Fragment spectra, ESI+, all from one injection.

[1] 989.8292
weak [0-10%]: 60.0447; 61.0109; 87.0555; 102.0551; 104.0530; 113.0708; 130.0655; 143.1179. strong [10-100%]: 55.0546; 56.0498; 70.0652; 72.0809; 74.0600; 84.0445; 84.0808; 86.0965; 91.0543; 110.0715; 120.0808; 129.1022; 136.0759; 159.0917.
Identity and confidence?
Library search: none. Formula: undetermined. Fragments with one fitting formula: 159.0917 C10H11N2+, 143.1179 C7H15N2O+, 136.0759 C8H10NO+, 130.0655 C9H8N+, 129.1022 C6H13N2O+, 120.0808 C8H10N+, 113.0708 C5H9N2O+, 110.0715 C5H8N3+, 102.0551 C4H8NO2+, 91.0543 C7H7+, 87.0555 C3H7N2O+, 86.0965 C5H12N+, 84.0808 C5H10N+, 84.0445 C4H6NO+, 74.0600 C3H8NO+, 72.0809 C4H10N+, 70.0652 C4H8N+, 60.0447 C2H6NO+, 56.0498 C3H6N+, 55.0546 C4H7+. Commonly read as 159.0917 (tryptophan immonium), 136.0759 (tyrosine immonium), 120.0808 (phenylalanine immonium), though other structures fit. tR 308 s.

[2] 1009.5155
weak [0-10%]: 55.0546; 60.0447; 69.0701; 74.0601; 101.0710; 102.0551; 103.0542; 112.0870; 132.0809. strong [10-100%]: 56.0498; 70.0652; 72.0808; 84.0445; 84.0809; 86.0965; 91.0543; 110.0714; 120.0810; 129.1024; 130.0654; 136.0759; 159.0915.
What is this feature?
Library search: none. Formula: undetermined. Fragments with one fitting formula: 159.0915 C10H11N2+, 136.0759 C8H10NO+, 132.0809 C9H10N+, 130.0654 C9H8N+, 129.1024 C6H13N2O+, 120.0810 C8H10N+, 112.0870 C5H10N3+, 110.0714 C5H8N3+, 103.0542 C8H7+, 102.0551 C4H8NO2+, 101.0710 C4H9N2O+, 91.0543 C7H7+, 86.0965 C5H12N+, 84.0809 C5H10N+, 84.0445 C4H6NO+, 74.0601 C3H8NO+, 72.0808 C4H10N+, 70.0652 C4H8N+, 69.0701 C5H9+, 60.0447 C2H6NO+, 56.0498 C3H6N+, 55.0546 C4H7+. Commonly read as 136.0759 (tyrosine immonium), 120.0810 (phenylalanine immonium), 110.0714 (histidine immonium), though other structures fit. tR 305 s.

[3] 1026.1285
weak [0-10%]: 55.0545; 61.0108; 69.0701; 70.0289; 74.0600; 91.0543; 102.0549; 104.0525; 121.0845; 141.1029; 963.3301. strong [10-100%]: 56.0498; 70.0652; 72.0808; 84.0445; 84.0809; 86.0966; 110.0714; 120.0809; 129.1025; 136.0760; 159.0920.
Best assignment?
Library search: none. Formula: undetermined. Fragments with one fitting formula: 159.0920 C10H11N2+, 141.1029 C7H13N2O+, 136.0760 C8H10NO+, 129.1025 C6H13N2O+, 120.0809 C8H10N+, 110.0714 C5H8N3+, 102.0549 C4H8NO2+, 91.0543 C7H7+, 86.0966 C5H12N+, 84.0809 C5H10N+, 84.0445 C4H6NO+, 74.0600 C3H8NO+, 72.0808 C4H10N+, 70.0652 C4H8N+, 70.0289 C3H4NO+, 69.0701 C5H9+, 56.0498 C3H6N+, 55.0545 C4H7+. Commonly read as 159.0920 (tryptophan immonium), 136.0760 (tyrosine immonium), 120.0809 (phenylalanine immonium), though other structures fit. tR 305 s.

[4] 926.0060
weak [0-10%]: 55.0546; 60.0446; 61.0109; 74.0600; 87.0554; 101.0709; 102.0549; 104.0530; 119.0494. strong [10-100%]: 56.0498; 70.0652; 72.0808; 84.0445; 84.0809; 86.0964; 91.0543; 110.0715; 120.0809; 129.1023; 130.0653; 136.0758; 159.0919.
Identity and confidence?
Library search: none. Formula: undetermined. Fragments with one fitting formula: 159.0919 C10H11N2+, 136.0758 C8H10NO+, 130.0653 C9H8N+, 129.1023 C6H13N2O+, 120.0809 C8H10N+, 110.0715 C5H8N3+, 102.0549 C4H8NO2+, 101.0709 C4H9N2O+, 91.0543 C7H7+, 87.0554 C3H7N2O+, 86.0964 C5H12N+, 84.0809 C5H10N+, 84.0445 C4H6NO+, 74.0600 C3H8NO+, 72.0808 C4H10N+, 70.0652 C4H8N+, 60.0446 C2H6NO+, 56.0498 C3H6N+, 55.0546 C4H7+. Commonly read as 136.0758 (tyrosine immonium), 120.0809 (phenylalanine immonium), 110.0715 (histidine immonium), though other structures fit. tR 306 s.

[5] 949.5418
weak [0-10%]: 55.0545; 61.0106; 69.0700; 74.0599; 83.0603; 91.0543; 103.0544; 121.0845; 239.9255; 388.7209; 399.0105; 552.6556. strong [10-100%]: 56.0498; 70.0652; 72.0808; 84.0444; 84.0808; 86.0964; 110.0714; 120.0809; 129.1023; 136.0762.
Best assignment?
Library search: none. Formula: undetermined. Fragments with one fitting formula: 136.0762 C8H10NO+, 129.1023 C6H13N2O+, 120.0809 C8H10N+, 110.0714 C5H8N3+, 103.0544 C8H7+, 91.0543 C7H7+, 86.0964 C5H12N+, 84.0808 C5H10N+, 84.0444 C4H6NO+, 83.0603 C4H7N2+, 74.0599 C3H8NO+, 72.0808 C4H10N+, 70.0652 C4H8N+, 69.0700 C5H9+, 56.0498 C3H6N+, 55.0545 C4H7+. Commonly read as 136.0762 (tyrosine immonium), 120.0809 (phenylalanine immonium), 110.0714 (histidine immonium), though other structures fit. tR 307 s.

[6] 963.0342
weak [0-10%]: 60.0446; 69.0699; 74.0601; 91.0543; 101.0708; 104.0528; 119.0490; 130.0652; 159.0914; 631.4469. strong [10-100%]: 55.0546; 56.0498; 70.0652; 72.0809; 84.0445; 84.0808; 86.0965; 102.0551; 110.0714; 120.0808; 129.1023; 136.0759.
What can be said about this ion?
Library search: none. Formula: undetermined. Fragments with one fitting formula: 159.0914 C10H11N2+, 136.0759 C8H10NO+, 130.0652 C9H8N+, 129.1023 C6H13N2O+, 120.0808 C8H10N+, 110.0714 C5H8N3+, 102.0551 C4H8NO2+, 101.0708 C4H9N2O+, 91.0543 C7H7+, 86.0965 C5H12N+, 84.0808 C5H10N+, 84.0445 C4H6NO+, 74.0601 C3H8NO+, 72.0809 C4H10N+, 70.0652 C4H8N+, 69.0699 C5H9+, 60.0446 C2H6NO+, 56.0498 C3H6N+, 55.0546 C4H7+. Commonly read as 136.0759 (tyrosine immonium), 120.0808 (phenylalanine immonium), 110.0714 (histidine immonium), though other structures fit. tR 306 s.

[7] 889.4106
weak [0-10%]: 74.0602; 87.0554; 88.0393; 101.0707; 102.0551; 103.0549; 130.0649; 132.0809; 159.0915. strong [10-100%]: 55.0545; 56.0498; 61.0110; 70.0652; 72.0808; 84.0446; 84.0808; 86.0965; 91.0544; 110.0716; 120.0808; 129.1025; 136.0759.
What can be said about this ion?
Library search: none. Formula: undetermined. Fragments with one fitting formula: 159.0915 C10H11N2+, 136.0759 C8H10NO+, 132.0809 C9H10N+, 130.0649 C9H8N+, 129.1025 C6H13N2O+, 120.0808 C8H10N+, 110.0716 C5H8N3+, 103.0549 C8H7+, 102.0551 C4H8NO2+, 101.0707 C4H9N2O+, 91.0544 C7H7+, 88.0393 C3H6NO2+, 87.0554 C3H7N2O+, 86.0965 C5H12N+, 84.0808 C5H10N+, 84.0446 C4H6NO+, 74.0602 C3H8NO+, 72.0808 C4H10N+, 70.0652 C4H8N+, 56.0498 C3H6N+, 55.0545 C4H7+. Commonly read as 136.0759 (tyrosine immonium), 120.0808 (phenylalanine immonium), 110.0716 (histidine immonium), though other structures fit. tR 306 s.

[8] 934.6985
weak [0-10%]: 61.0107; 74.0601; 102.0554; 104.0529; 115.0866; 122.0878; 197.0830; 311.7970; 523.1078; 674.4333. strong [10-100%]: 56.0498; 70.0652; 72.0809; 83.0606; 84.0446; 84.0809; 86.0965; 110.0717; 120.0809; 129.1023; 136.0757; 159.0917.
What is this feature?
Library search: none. Formula: undetermined. Fragments with one fitting formula: 159.0917 C10H11N2+, 136.0757 C8H10NO+, 129.1023 C6H13N2O+, 120.0809 C8H10N+, 115.0866 C5H11N2O+, 110.0717 C5H8N3+, 102.0554 C4H8NO2+, 86.0965 C5H12N+, 84.0809 C5H10N+, 84.0446 C4H6NO+, 83.0606 C4H7N2+, 74.0601 C3H8NO+, 72.0809 C4H10N+, 70.0652 C4H8N+, 56.0498 C3H6N+. Commonly read as 136.0757 (tyrosine immonium), 120.0809 (phenylalanine immonium), 110.0717 (histidine immonium), though other structures fit. tR 309 s.

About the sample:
Source: Mus musculus
MS platform: Q Exactive
Sample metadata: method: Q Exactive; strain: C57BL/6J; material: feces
Project: Hyperglycemic Gut Antibiotic Resilience
Tags: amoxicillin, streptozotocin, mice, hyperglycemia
